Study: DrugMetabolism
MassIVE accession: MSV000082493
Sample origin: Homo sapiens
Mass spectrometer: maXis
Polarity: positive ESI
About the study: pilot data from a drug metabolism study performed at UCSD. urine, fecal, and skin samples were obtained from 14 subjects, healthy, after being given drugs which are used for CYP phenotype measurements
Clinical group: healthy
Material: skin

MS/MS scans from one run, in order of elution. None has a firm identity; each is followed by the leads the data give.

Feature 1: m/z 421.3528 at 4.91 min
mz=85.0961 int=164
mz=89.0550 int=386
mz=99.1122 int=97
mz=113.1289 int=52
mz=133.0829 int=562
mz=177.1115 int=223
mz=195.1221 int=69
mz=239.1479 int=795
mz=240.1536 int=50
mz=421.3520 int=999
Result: The ion is C23H49O6+. A better scan would help confirm this.

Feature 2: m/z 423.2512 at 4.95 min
mz=152.9917 int=75
mz=162.9766 int=105
mz=180.9877 int=999 C4H6O6P+
mz=198.9983 int=190 C4H8O7P+
mz=237.0513 int=358 C8H14O6P+
mz=293.1148 int=203 C12H22O6P+
mz=311.1256 int=179 C12H24O7P+
mz=349.1775 int=105 C16H30O6P+ (loss of C4H10O)
mz=367.1881 int=207 C16H32O7P+ (loss of C4H8)
mz=423.2510 int=228 C20H40O7P+ (precursor)
Result: Likely dibutyl 2-dibutoxyphosphorylbutanedioate, CCCCOC(=O)CC(C(=O)OCCCC)P(=O)(OCCCC)OCCCC (C20H39O7P, [M+H]+).
Chance of each structure for C20H39O7P [M+H]+: dibutyl 2-dibutoxyphosphorylbutanedioate, CCCCOC(=O)CC(C(=O)OCCCC)P(=O)(OCCCC)OCCCC 0.76 | none of these 0.24

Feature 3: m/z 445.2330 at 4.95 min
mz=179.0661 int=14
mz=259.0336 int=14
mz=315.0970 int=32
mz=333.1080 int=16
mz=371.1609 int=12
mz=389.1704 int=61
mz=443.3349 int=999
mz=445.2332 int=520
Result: Tentative composition C20H39NaO7P+. Some main peaks are unassigned, so the spectrum may be mixed.

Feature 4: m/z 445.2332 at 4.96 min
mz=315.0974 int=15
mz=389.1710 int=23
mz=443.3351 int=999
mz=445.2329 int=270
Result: Tentative composition C20H39NaO7P+. Another ion of the same compound would help confirm this. Some main peaks are unassigned, so the spectrum may be mixed.

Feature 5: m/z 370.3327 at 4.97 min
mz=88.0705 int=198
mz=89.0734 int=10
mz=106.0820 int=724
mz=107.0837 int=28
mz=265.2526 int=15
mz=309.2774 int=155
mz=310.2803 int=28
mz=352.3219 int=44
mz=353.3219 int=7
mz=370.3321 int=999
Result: The ion is C22H44NO3+. A better scan would help confirm this.

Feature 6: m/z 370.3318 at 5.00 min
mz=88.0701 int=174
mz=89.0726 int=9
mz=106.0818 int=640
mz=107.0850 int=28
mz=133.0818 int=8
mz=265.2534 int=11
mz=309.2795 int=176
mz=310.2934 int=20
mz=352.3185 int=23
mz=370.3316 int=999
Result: The ion is C22H44NO3+. A better scan would help confirm this.

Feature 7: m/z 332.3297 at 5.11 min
mz=81.0562 int=20
mz=85.0391 int=23
mz=95.0804 int=19
mz=135.0453 int=25
mz=240.2674 int=181 C16H34N+ (loss of C7H8)
mz=241.2819 int=34
mz=244.1231 int=23
mz=269.2693 int=20
mz=313.2589 int=31
mz=332.3311 int=999 C23H42N+ (precursor)
Result: [M]+ of C23H42N; probably Benzyl-dimethyl-tetradecylammonium, CCCCCCCCCCCCCC[N+](C)(C)Cc1ccccc1 or a near isomer.
Chance of each structure for C23H42N [M]+: Benzyl-dimethyl-tetradecylammonium, CCCCCCCCCCCCCC[N+](C)(C)Cc1ccccc1 0.42 | none of these 0.58

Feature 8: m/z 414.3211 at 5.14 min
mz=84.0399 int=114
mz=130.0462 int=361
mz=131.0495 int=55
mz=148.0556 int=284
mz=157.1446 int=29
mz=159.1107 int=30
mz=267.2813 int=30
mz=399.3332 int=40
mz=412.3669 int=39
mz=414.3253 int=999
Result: The ion is C23H44NO5+.

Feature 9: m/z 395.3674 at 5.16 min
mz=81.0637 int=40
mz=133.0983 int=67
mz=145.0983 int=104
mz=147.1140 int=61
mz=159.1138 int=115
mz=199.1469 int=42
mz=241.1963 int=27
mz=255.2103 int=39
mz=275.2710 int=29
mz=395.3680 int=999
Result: Tentative composition C29H47+. A better scan would help confirm this.

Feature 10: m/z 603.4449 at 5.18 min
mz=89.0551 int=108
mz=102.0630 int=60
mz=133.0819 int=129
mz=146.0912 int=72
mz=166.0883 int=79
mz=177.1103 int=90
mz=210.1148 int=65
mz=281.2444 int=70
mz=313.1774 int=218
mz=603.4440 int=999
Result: Tentative composition C31H64NaO9+. This spectrum alone may not be enough to confirm it.

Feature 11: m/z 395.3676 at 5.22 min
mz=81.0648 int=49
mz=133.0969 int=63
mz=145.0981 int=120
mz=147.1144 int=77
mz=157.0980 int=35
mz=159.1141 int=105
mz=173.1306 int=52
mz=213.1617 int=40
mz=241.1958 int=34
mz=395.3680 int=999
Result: Tentative composition C29H47+. A better scan would help confirm this.

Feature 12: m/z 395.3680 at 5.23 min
mz=81.0642 int=64
mz=133.0989 int=52 C10H13+
mz=145.0993 int=93 C11H13+
mz=147.1154 int=69 C11H15+
mz=159.1151 int=117 C12H15+
mz=173.1311 int=84 C13H17+
mz=241.1948 int=38 C18H25+
mz=255.2102 int=46 C19H27+
mz=275.2721 int=43 C20H35+
mz=395.3689 int=999 C29H47+ (precursor)
Result: Tentative composition C29H47+.
Chance of each structure: Ikshusterol, CCC(CCC(C)C1CCC2C3C(O)C=C4CC(O)CCC4(C)C3CCC12C)C(C)C as [M+H-2H2O]+ 0.14 | CCC(C=CC(C)C1CCC2C3CCC4=CC=CCC4(C)C3CCC12C)C(C)C as [M+H]+ 0.05 | Stigmast-4-ene-3,6-diol, CCC(CCC(C)C1CCC2C3CC(O)C4=CC(O)CCC4(C)C3CCC12C)C(C)C as [M+H-2H2O]+ 0.05 | none of these 0.76

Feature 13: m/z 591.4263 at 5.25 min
mz=80.0498 int=86
mz=89.0549 int=160
mz=102.0634 int=99
mz=124.0776 int=156
mz=133.0830 int=255
mz=146.0911 int=107
mz=177.1104 int=174
mz=411.3629 int=999 C29H47O+
mz=412.3665 int=353
mz=591.4249 int=86 C35H59O7+ (precursor)
Result: Tentative composition C35H59O7+.

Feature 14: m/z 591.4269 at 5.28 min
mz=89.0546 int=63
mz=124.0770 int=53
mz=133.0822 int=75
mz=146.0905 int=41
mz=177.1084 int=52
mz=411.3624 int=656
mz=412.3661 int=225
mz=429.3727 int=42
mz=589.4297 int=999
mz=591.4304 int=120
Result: Tentative composition C35H59O7+.

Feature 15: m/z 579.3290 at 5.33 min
mz=133.0838 int=155 C6H13O3+
mz=180.9874 int=418 C4H6O6P+
mz=235.0001 int=156
mz=262.9937 int=999
mz=319.0580 int=349
mz=375.1228 int=197
mz=393.1295 int=148 C16H26O9P+
mz=449.1927 int=457 C20H34O9P+
mz=505.2554 int=293 C24H42O9P+ (loss of C4H10O)
mz=579.3288 int=440 C28H52O10P+ (precursor)
Result: Tentative composition C28H52O10P+.

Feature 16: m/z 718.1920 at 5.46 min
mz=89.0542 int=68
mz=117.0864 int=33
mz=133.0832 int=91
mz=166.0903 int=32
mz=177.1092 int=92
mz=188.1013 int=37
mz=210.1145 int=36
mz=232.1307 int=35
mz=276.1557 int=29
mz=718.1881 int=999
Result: Unknown.

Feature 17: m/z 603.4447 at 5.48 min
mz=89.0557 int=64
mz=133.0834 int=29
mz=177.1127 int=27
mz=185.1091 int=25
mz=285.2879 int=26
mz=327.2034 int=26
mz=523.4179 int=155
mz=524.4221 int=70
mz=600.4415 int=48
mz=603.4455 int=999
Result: The ion is C31H64NaO9+. Another ion of the same compound would help confirm this.

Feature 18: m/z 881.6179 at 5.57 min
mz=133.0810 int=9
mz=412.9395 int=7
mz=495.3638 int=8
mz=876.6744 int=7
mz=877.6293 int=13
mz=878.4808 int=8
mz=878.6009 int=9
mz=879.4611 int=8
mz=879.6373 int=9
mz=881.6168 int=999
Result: Tentative composition C44H90NaO15+. Another ion of the same compound would help confirm this.

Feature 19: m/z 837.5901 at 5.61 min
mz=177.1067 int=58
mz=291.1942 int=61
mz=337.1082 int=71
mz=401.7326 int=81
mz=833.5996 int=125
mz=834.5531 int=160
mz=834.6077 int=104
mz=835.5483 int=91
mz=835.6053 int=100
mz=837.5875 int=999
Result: Tentative composition C42H86NaO14+. Another ion of the same compound would help confirm this.

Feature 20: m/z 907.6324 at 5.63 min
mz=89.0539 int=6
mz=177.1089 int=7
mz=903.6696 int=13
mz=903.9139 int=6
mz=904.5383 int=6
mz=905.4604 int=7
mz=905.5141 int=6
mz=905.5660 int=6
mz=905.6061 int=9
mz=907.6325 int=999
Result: Tentative composition C46H92NaO15+. Another ion of the same compound would help confirm this.

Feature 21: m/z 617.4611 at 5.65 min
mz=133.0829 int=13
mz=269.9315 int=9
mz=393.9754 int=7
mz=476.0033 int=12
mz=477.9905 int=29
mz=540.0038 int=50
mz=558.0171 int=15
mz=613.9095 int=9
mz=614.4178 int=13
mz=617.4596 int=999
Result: The ion is C32H66NaO9+. Another ion of the same compound would help confirm this.

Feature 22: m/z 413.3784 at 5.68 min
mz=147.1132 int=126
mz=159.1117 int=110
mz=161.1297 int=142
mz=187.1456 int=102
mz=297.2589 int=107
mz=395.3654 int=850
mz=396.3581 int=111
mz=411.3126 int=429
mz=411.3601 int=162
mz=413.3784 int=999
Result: Tentative composition C29H49O+.

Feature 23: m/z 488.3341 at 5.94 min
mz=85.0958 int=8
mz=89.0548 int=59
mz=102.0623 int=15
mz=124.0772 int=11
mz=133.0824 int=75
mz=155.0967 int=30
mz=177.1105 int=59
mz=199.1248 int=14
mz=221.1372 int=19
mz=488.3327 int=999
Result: Unassigned.

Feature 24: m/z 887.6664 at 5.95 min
mz=89.0546 int=376
mz=117.0869 int=83
mz=133.0829 int=695
mz=177.1107 int=436 C8H17O4+
mz=221.1373 int=157 C10H21O5+
mz=265.1635 int=116 C12H25O6+
mz=341.3416 int=187 C22H45O2+
mz=353.2166 int=85 C16H33O8+
mz=385.3689 int=182 C24H49O3+
mz=887.6649 int=999 C46H95O15+ (precursor)
Result: Tentative composition C46H95O15+.

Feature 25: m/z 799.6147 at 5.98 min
mz=89.0549 int=375
mz=117.0872 int=88
mz=133.0824 int=627
mz=177.1102 int=424 C8H17O4+
mz=221.1380 int=158 C10H21O5+
mz=309.1909 int=84 C14H29O7+
mz=341.3416 int=196 C22H45O2+
mz=385.3681 int=172 C24H49O3+
mz=547.3327 int=103 C24H51O13+
mz=799.6146 int=999 C42H87O13+ (precursor)
Result: Tentative composition C42H87O13+.
Chance of each structure for C42H86O13 [M+H]+: CCCCCCCCCCCCCCCCCCOCCOCCOCCOCCOCCOCCOCCOCCOCCOCCOCCOCCO 0.38 | none of these 0.62

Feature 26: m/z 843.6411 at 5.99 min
mz=89.0544 int=337
mz=113.1283 int=91
mz=133.0827 int=564
mz=177.1109 int=388 C8H17O4+
mz=221.1378 int=134 C10H21O5+
mz=253.2878 int=77 C18H37+
mz=341.3406 int=187 C22H45O2+
mz=342.3483 int=80
mz=385.3680 int=109 C24H49O3+
mz=843.6412 int=999 C44H91O14+ (precursor)
Result: Tentative composition C44H91O14+.

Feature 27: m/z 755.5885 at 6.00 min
mz=89.0546 int=419
mz=133.0828 int=647
mz=177.1101 int=437 C8H17O4+
mz=221.1365 int=170 C10H21O5+
mz=253.2879 int=72 C18H37+
mz=265.1653 int=74 C12H25O6+
mz=341.3428 int=184 C22H45O2+
mz=385.3685 int=145 C24H49O3+
mz=503.3068 int=103 C22H47O12+
mz=755.5894 int=999 C40H83O12+ (precursor)
Result: The ion is C40H83O12+.

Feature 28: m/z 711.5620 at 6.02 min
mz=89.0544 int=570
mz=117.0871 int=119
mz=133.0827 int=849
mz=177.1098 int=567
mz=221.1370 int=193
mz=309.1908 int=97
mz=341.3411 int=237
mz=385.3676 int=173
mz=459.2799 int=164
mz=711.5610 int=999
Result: C38H79O11+; most likely C38H78O11 as [M+H]+. No structure assigned.

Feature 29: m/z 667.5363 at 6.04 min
mz=89.0547 int=490
mz=133.0824 int=726
mz=177.1109 int=491
mz=221.1381 int=192
mz=265.1682 int=89
mz=297.3154 int=76 C20H41O+
mz=341.3430 int=233 C22H45O2+
mz=385.3681 int=156 C24H49O3+
mz=415.2540 int=181 C18H39O10+
mz=667.5355 int=999 C36H75O10+ (precursor)
Result: Tentative composition C36H75O10+.

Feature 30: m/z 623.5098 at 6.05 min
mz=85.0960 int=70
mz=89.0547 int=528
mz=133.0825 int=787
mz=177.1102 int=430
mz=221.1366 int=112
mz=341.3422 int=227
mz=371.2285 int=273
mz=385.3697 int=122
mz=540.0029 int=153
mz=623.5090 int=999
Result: C34H71O9+; most likely C34H70O9 as [M+H]+. No structure assigned.
